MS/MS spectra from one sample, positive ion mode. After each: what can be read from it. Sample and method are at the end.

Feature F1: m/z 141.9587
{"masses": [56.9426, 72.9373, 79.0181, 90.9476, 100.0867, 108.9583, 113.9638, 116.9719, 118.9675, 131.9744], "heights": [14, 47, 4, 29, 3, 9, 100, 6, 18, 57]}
Likely inorganic or metal-containing ion. Observed at 5.5 min.

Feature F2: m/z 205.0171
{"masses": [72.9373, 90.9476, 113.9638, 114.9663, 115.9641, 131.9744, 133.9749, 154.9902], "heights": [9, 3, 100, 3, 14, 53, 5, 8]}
Likely inorganic or metal-containing ion. Observed at 5.6 min.

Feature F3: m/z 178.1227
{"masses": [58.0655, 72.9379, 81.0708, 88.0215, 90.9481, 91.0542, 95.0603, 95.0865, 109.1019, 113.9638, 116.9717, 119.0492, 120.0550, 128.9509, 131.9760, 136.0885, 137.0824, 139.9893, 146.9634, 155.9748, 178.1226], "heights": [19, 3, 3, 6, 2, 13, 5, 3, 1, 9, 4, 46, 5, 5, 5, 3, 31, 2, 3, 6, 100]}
Ion C11H16NO+, likely [M]+ of C11H16NO; structure open. Observed at 5.5 min.
Peak formulas, by exact mass: 58.0655 = C3H8N+; 81.0708 = C6H9+ (loss of C5H7NO); 91.0542 = C7H7+ (loss of C4H9NO); 95.0865 = C7H11+ (loss of C4H5NO); 119.0492 = C8H7O+ (loss of C3H9N); 137.0824 = C8H11NO+•; 178.1226 = C11H16NO+ precursor
Chance of each structure for C11H16NO [M]+: (2-formylphenyl)methyl-trimethylazanium, C[N+](C)(C)Cc1ccccc1C=O 0.34; trimethyl(phenacyl)azanium, C[N+](C)(C)CC(=O)c1ccccc1 0.18; (3-formylphenyl)methyl-trimethylazanium, C[N+](C)(C)Cc1cccc(C=O)c1 0.16; (4-formylphenyl)methyl-trimethylazanium, C[N+](C)(C)Cc1ccc(C=O)cc1 0.05; other 0.27

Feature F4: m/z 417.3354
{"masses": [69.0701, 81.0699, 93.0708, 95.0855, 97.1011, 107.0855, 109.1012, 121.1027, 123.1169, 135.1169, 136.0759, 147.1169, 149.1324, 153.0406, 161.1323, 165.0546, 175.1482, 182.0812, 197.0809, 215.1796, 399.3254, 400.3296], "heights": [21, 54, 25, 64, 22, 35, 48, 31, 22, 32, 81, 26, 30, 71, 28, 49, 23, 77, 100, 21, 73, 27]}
The ion is C27H45O3+. Likely class: Steroids and steroid derivatives. Observed at 5.4 min.
Peak formulas, by exact mass: 69.0701 = C5H9+; 81.0699 = C6H9+; 93.0708 = C7H9+; 95.0855 = C7H11+; 97.1011 = C7H13+; 107.0855 = C8H11+; 109.1012 = C8H13+; 123.1169 = C9H15+; 135.1169 = C10H15+; 147.1169 = C11H15+; 149.1324 = C11H17+; 161.1323 = C12H17+; 165.0546 = C9H9O3+; 175.1482 = C13H19+; 215.1796 = C16H23+; 399.3254 = C27H43O2+ (loss of H2O)
Chance of each structure: Calcitriol, C=C1C(=CC=C2CCCC3(C)C2CCC3C(C)CCCC(C)(C)O)CC(O)CC1O as [M+H]+ 0.07; 3-hydroxy-5-cholestenoic acid, CC(CCCC(C)C1CCC2C3CC=C4CC(O)CCC4(C)C3CCC12C)C(=O)O as [M+H]+ 0.06; CC(CCC(O)C(C)C(=O)O)C1CCC2C3CCC4CC(O)CCC4(C)C3CCC12C as [M+H-H2O]+ 0.03; other 0.84

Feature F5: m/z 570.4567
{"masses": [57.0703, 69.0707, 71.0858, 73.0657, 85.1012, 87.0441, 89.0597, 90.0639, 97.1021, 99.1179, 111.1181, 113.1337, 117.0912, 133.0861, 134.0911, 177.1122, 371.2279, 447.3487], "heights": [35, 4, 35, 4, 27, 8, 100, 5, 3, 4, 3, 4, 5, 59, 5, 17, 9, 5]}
Tentatively CCCCCCCCCCCCCOCCOCCOCCOCCOCCOCCOCCOCCO or a related isomer (C29H60O9, [M+NH4]+). Likely class: Organooxygen compounds. Observed at 5.5 min.
Peak formulas, by exact mass: 57.0703 = C4H9+; 71.0858 = C5H11+; 73.0657 = C4H9O+; 85.1012 = C6H13+; 87.0441 = C4H7O2+; 89.0597 = C4H9O2+; 117.0912 = C6H13O2+; 133.0861 = C6H13O3+; 177.1122 = C8H17O4+; 371.2279 = C16H35O9+
Chance of each structure for C29H60O9 [M+NH4]+: CCCCCCCCCCCCCOCCOCCOCCOCCOCCOCCOCCOCCO 0.41; CC(C)CCCCCCCCCCOCCOCCOCCOCCOCCOCCOCCOCCO 0.10; other 0.49

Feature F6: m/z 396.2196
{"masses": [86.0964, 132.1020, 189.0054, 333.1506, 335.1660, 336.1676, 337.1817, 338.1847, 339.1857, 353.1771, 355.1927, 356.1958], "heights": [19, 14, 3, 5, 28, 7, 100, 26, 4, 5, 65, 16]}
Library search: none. Formula candidates: C21H34NO4S+ (score 0.71, explains 77%). If right, neutral C21H33NO4S, [M+H]+. Under C21H34NO4S+: peaks explained: 355.1927 C19H31O4S+, 353.1771 C19H29O4S+, 337.1817 C19H29O3S+, 335.1660 C19H27O3S+, 333.1506 C19H25O3S+, 132.1020 C6H14NO2+, 86.0964 C5H12N+. Observed at 5.5 min.

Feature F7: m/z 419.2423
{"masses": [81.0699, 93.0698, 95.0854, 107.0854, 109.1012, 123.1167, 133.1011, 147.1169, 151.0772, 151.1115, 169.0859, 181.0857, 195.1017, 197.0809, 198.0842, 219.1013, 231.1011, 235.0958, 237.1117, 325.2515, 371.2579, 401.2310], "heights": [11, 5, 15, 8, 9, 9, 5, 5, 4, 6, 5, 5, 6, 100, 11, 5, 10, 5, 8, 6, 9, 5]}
Ion C24H35O6+, likely [M+H]+ of C24H34O6; structure open. Likely class: Prenol lipids. Observed at 5.4 min.
Peak formulas, by exact mass: 81.0699 = C6H9+; 93.0698 = C7H9+; 95.0854 = C7H11+; 107.0854 = C8H11+; 109.1012 = C8H13+; 123.1167 = C9H15+; 133.1011 = C10H13+; 147.1169 = C11H15+; 151.1115 = C10H15O+; 169.0859 = C9H13O3+; 181.0857 = C10H13O3+; 195.1017 = C11H15O3+; 197.0809 = C10H13O4+; 219.1013 = C13H15O3+; 231.1011 = C14H15O3+; 235.0958 = C13H15O4+; 237.1117 = C13H17O4+; 401.2310 = C24H33O5+ (loss of H2O)
Chance of each structure for C24H34O6 [M+H]+: COC1=C(OC)C(=O)C(CC=C(C)CCC=C(C)CCCC(C)C(=O)O)=C(C)C1=O (in silico) 0.11; other 0.89

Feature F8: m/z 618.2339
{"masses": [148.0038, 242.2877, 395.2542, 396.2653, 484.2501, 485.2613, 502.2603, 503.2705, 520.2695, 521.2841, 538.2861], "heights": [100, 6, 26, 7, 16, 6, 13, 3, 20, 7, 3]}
Tentatively 3-Sulfocholyltaurine, CC(CCC(=O)NCCS(=O)(=O)O)C1CCC2C3C(O)CC4CC(OS(=O)(=O)O)CCC4(C)C3CC(O)C12C or a related isomer (C26H45NO10S2, [M+Na]+). Likely class: Steroids and steroid derivatives. Observed at 5.3 min.
Peak formulas, by exact mass: 520.2695 = C26H43NNaO6S+ (loss of H2O4S)
Chance of each structure for C26H45NO10S2 [M+Na]+: 3-Sulfocholyltaurine, CC(CCC(=O)NCCS(=O)(=O)O)C1CCC2C3C(O)CC4CC(OS(=O)(=O)O)CCC4(C)C3CC(O)C12C 0.14; CC(CCC(=O)NCCS(=O)(=O)O)C1CCC2C3C(OS(=O)(=O)O)CC4CC(O)CCC4(C)C3CC(O)C12C 0.09; CC(CCC(=O)NCCS(=O)(=O)O)C1CCC2C3C(OS(=O)(=O)O)C(O)C4CC(O)CCC4(C)C3CCC12C 0.07; other 0.70

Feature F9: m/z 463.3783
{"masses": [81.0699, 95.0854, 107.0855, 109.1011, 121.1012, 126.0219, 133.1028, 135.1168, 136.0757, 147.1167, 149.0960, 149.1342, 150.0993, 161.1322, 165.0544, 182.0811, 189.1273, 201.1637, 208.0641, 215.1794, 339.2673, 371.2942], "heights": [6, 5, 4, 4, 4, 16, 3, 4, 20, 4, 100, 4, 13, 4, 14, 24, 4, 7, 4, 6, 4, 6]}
Ion C29H51O4+, likely [M+H]+ of C29H50O4; structure open. Observed at 5.2 min.
Peak formulas, by exact mass: 81.0699 = C6H9+; 95.0854 = C7H11+; 107.0855 = C8H11+; 109.1011 = C8H13+; 121.1012 = C9H13+; 135.1168 = C10H15+; 149.0960 = C10H13O+; 165.0544 = C9H9O3+; 189.1273 = C13H17O+; 201.1637 = C15H21+; 215.1794 = C16H23+

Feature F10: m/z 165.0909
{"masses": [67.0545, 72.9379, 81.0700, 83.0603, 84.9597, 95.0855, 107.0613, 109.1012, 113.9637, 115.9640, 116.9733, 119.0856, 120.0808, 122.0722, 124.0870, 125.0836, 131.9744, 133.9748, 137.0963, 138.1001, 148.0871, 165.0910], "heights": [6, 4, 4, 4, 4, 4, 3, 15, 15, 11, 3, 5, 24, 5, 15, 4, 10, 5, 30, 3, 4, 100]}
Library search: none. No formula scored well. Precursor loses CO to 137.0963, CH2O2 to 119.0856. Low-mass fragments fit 120.0808 C8H10N+, 119.0856 C9H11+, 109.1012 C8H13+, 95.0855 C7H11+, 81.0700 C6H9+, 67.0545 C5H7+. Observed at 5.5 min.

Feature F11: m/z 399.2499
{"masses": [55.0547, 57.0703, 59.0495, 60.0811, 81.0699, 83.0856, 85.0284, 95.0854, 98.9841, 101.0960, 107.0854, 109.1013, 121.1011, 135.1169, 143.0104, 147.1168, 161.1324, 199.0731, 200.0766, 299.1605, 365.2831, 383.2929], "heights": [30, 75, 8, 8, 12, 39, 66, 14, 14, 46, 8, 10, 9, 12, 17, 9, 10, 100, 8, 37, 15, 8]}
[M+H]+ of C18H39O7P, probably Tri(butoxyethyl)phosphate, CCCCOCCOP(=O)(OCCOCCCC)OCCOCCCC. Observed at 5.3 min.
Peak formulas, by exact mass: 55.0547 = C4H7+; 57.0703 = C4H9+ (*CCCC); 59.0495 = C3H7O+; 81.0699 = C6H9+; 83.0856 = C6H11+; 85.0284 = C4H5O2+; 95.0854 = C7H11+; 98.9841 = H4O4P+; 101.0960 = C6H13O+ (*CCOCCCC); 107.0854 = C8H11+; 109.1013 = C8H13+; 121.1011 = C9H13+; 135.1169 = C10H15+; 143.0104 = C2H8O5P+; 147.1168 = C11H15+; 161.1324 = C12H17+; 199.0731 = C6H16O5P+; 299.1605 = C12H28O6P+ (*OP(=O)(OCCOCCCC)OCCOCCCC)
Chance of each structure for C18H39O7P [M+H]+: Tri(butoxyethyl)phosphate, CCCCOCCOP(=O)(OCCOCCCC)OCCOCCCC 0.85; other 0.15

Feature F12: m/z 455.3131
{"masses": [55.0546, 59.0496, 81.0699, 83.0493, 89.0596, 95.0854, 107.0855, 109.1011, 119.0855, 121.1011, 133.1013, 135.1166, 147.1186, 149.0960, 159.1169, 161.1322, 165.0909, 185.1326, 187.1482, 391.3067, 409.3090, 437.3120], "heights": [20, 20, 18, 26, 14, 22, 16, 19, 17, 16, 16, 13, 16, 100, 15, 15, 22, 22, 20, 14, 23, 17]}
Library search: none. Formula candidates: C24H43N2O6+ (score 0.31, explains 91%). Precursor loses CH2O2 to 409.3090. Low-mass fragments fit 161.1322 C12H17+, 159.1169 C12H15+, 135.1166 C10H15+, 133.1013 C10H13+, 121.1011 C9H13+, 119.0855 C9H11+, 109.1011 C8H13+, 107.0855 C8H11+, 95.0854 C7H11+, 89.0596 C4H9O2+, 81.0699 C6H9+, 59.0496 C3H7O+, 55.0546 C4H7+. Observed at 5.3 min.

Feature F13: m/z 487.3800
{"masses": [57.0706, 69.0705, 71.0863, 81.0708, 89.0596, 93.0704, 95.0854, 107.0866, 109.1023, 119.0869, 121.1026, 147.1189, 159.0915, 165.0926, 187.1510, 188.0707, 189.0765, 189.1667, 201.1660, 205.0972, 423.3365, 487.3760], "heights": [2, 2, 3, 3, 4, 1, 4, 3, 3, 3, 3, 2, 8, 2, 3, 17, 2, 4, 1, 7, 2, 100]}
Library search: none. No formula scored well. Low-mass fragments fit 159.0915 C10H11N2+, 109.1023 C8H13+, 107.0866 C8H11+, 95.0854 C7H11+, 93.0704 C7H9+, 89.0596 C4H9O2+, 81.0708 C6H9+, 71.0863 C5H11+, 69.0705 C5H9+, 57.0706 C4H9+. Observed at 5.4 min.

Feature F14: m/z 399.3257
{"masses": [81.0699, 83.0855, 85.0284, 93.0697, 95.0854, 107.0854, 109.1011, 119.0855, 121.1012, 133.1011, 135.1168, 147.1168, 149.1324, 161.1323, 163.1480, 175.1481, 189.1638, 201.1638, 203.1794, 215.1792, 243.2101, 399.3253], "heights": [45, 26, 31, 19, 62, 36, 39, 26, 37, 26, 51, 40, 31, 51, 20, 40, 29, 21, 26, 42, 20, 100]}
Ion C27H43O2+, likely [M+H-2H2O]+ of C27H46O4; structure open. Likely class: Steroids and steroid derivatives. Observed at 5.4 min.
Peak formulas, by exact mass: 81.0699 = C6H9+; 83.0855 = C6H11+; 85.0284 = C4H5O2+; 93.0697 = C7H9+; 95.0854 = C7H11+; 107.0854 = C8H11+; 109.1011 = C8H13+; 119.0855 = C9H11+; 121.1012 = C9H13+; 133.1011 = C10H13+; 135.1168 = C10H15+; 147.1168 = C11H15+; 149.1324 = C11H17+; 161.1323 = C12H17+; 163.1480 = C12H19+; 175.1481 = C13H19+; 189.1638 = C14H21+; 201.1638 = C15H21+; 203.1794 = C15H23+; 215.1792 = C16H23+; 243.2101 = C18H27+; 399.3253 = C27H43O2+ precursor
Chance of each structure: 3beta,7beta-Dihydroxy-5beta-cholestan-26-oic acid, CC(CCCC(C)C1CCC2C3C(O)CC4CC(O)CCC4(C)C3CCC12C)C(=O)O as [M+H-2H2O]+ 0.21; 3-hydroxy-5-cholestenoic acid, CC(CCCC(C)C1CCC2C3CC=C4CC(O)CCC4(C)C3CCC12C)C(=O)O as [M+H-H2O]+ 0.20; other 0.59

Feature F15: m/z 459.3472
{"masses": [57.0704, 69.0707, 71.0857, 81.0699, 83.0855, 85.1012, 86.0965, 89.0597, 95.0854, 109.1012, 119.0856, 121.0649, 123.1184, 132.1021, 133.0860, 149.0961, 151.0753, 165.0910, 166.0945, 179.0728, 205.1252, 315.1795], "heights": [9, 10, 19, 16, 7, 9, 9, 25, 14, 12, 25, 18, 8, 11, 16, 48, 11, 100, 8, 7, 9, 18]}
Ion C29H47O4+, likely [M+H]+ of C29H46O4; structure open. Likely class: Prenol lipids. Observed at 5.4 min.
Peak formulas, by exact mass: 57.0704 = C4H9+; 69.0707 = C5H9+; 71.0857 = C5H11+; 81.0699 = C6H9+; 83.0855 = C6H11+; 85.1012 = C6H13+; 95.0854 = C7H11+; 109.1012 = C8H13+; 119.0856 = C9H11+; 121.0649 = C8H9O+; 149.0961 = C10H13O+; 151.0753 = C9H11O2+; 165.0910 = C10H13O2+
Chance of each structure for C29H46O4 [M+H]+: CC(=CCCC(C)CCCC(C)CCCC1(C)CCc2c(C)c(O)c(C)c(C)c2O1)C(=O)O (in silico) 0.13; Cc1c(C)c2c(c(C=O)c1O)CCC(C)(C(=O)CCC(C)CCCC(C)CCCC(C)C)O2 0.04; other 0.83

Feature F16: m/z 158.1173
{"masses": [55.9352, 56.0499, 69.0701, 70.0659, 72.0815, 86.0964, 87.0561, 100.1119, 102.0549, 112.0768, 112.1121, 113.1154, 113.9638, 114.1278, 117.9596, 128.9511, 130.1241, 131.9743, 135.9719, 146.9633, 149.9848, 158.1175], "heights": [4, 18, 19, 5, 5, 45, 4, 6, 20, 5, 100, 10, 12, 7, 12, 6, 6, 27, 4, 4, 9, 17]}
Ion C8H16NO2+, likely [M+H]+ of C8H15NO2; structure open. Observed at 5.5 min.
Peak formulas, by exact mass: 56.0499 = C3H6N+; 69.0701 = C5H9+ (loss of C3H7NO2); 70.0659 = C4H8N+ (loss of C4H8O2); 72.0815 = C4H10N+ (loss of C4H6O2); 86.0964 = C5H12N+ (loss of C3H4O2); 100.1119 = C6H14N+ (loss of C2H2O2); 102.0549 = C4H8NO2+ (loss of C4H8); 112.0768 = C6H10NO+ (loss of C2H6O); 112.1121 = C7H14N+ (loss of CH2O2); 114.1278 = C7H16N+ (loss of CO2); 158.1175 = C8H16NO2+ precursor
Chance of each structure for C8H15NO2 [M+H]+: 2-methyl-4-(2-methylpropyl)-1,3-oxazolidin-5-one, CC(C)CC1NC(C)OC1=O 0.09; 2-(ethenylamino)-4-methylpentanoic acid, C=CNC(CC(C)C)C(=O)O 0.05; other 0.86

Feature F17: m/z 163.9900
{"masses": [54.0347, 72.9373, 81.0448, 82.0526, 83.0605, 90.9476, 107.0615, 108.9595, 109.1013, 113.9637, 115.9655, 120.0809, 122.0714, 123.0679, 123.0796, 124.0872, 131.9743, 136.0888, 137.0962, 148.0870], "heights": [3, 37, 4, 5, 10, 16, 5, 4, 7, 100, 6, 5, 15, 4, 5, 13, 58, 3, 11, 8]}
Probably not a sample metabolite as such: iron adduct ion, FeC5H6N3+. Observed at 5.6 min.

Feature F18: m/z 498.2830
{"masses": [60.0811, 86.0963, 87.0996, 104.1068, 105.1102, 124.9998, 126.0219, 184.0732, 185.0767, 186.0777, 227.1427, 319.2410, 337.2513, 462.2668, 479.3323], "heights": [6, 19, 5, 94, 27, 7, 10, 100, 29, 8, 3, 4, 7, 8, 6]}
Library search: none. No formula scored well. Low-mass fragments fit 104.1068 C5H14NO+, 86.0963 C5H12N+, 60.0811 C3H10N+. Observed at 5.2 min.

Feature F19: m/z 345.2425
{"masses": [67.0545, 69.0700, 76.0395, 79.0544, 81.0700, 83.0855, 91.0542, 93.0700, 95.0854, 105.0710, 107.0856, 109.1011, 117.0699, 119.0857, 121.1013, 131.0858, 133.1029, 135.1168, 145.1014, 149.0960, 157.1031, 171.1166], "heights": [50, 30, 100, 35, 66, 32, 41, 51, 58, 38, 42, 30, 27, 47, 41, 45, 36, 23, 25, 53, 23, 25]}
The ion is C22H33O3+. Observed at 5.4 min.
Peak formulas, by exact mass: 67.0545 = C5H7+; 69.0700 = C5H9+; 79.0544 = C6H7+; 81.0700 = C6H9+; 83.0855 = C6H11+; 91.0542 = C7H7+; 93.0700 = C7H9+; 95.0854 = C7H11+; 105.0710 = C8H9+; 107.0856 = C8H11+; 109.1011 = C8H13+; 117.0699 = C9H9+; 119.0857 = C9H11+; 121.1013 = C9H13+; 131.0858 = C10H11+; 135.1168 = C10H15+; 145.1014 = C11H13+; 149.0960 = C10H13O+; 171.1166 = C13H15+

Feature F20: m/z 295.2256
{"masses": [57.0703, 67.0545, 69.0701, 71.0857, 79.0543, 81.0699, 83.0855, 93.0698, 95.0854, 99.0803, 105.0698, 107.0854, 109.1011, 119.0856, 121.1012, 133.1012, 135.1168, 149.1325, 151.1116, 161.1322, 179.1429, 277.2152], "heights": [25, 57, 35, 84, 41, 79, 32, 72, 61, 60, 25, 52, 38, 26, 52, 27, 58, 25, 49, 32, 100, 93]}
Ion C18H31O3+, likely [M+H]+ of C18H30O3; structure open. Likely class: Fatty Acyls. Observed at 5.3 min.
Peak formulas, by exact mass: 57.0703 = C4H9+; 67.0545 = C5H7+; 69.0701 = C5H9+; 71.0857 = C5H11+; 79.0543 = C6H7+; 81.0699 = C6H9+; 83.0855 = C6H11+; 93.0698 = C7H9+; 95.0854 = C7H11+; 99.0803 = C6H11O+; 105.0698 = C8H9+; 107.0854 = C8H11+; 109.1011 = C8H13+; 119.0856 = C9H11+; 121.1012 = C9H13+; 133.1012 = C10H13+; 135.1168 = C10H15+; 149.1325 = C11H17+; 151.1116 = C10H15O+; 161.1322 = C12H17+; 179.1429 = C12H19O+; 277.2152 = C18H29O2+ (loss of H2O)

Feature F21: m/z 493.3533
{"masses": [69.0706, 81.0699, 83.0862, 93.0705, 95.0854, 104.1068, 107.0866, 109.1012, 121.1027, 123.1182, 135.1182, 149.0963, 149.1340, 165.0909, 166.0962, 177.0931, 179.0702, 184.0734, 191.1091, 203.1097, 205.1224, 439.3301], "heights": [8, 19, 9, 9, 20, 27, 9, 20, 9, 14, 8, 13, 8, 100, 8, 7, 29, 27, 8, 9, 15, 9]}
Tentative composition C29H49O6+. This ion alone may not settle the call. Observed at 5.3 min.
Peak formulas, by exact mass: 69.0706 = C5H9+; 81.0699 = C6H9+; 83.0862 = C6H11+; 93.0705 = C7H9+; 95.0854 = C7H11+; 107.0866 = C8H11+; 109.1012 = C8H13+; 149.0963 = C10H13O+; 165.0909 = C10H13O2+; 179.0702 = C10H11O3+; 184.0734 = C9H12O4+•; 205.1224 = C13H17O2+

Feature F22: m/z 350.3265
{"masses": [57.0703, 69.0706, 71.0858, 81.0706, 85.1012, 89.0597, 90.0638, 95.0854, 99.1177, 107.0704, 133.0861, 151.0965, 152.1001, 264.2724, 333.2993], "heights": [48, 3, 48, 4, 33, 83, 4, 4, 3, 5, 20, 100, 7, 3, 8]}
Tentatively 2-[2-(2-tridecoxyethoxy)ethoxy]ethanol, CCCCCCCCCCCCCOCCOCCOCCO or a related isomer (C19H40O4, [M+NH4]+). Observed at 5.6 min.
Peak formulas, by exact mass: 57.0703 = C4H9+; 71.0858 = C5H11+; 85.1012 = C6H13+; 107.0704 = C4H11O3+; 151.0965 = C6H15O4+; 333.2993 = C19H41O4+ (loss of NH3)
Chance of each structure for C19H40O4 [M+NH4]+: 2-[2-(2-tridecoxyethoxy)ethoxy]ethanol, CCCCCCCCCCCCCOCCOCCOCCO 0.59; 2-[2-[2-(11-methyldodecoxy)ethoxy]ethoxy]ethanol, CC(C)CCCCCCCCCCOCCOCCOCCO 0.07; other 0.34

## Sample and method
Organism or sample type: Mus musculus
MS platform: Q-Exactive
Preparation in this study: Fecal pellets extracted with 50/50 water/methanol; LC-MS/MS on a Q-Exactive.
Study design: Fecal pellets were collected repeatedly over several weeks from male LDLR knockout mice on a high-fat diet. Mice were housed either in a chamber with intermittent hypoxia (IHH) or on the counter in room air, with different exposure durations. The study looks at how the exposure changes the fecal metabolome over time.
Extract: 50/50 water/methanol
Time: collection 6
Treatment: room air control
Genotype: LDLR knockout
Latitude and longitude as deposited: 32.84 N, 117.26 W
Medium: high-fat diet
Material: feces
Dose: 4 weeks
Cage: 12
Setting: On counter
Data set: Mouse Fecal Metabolites
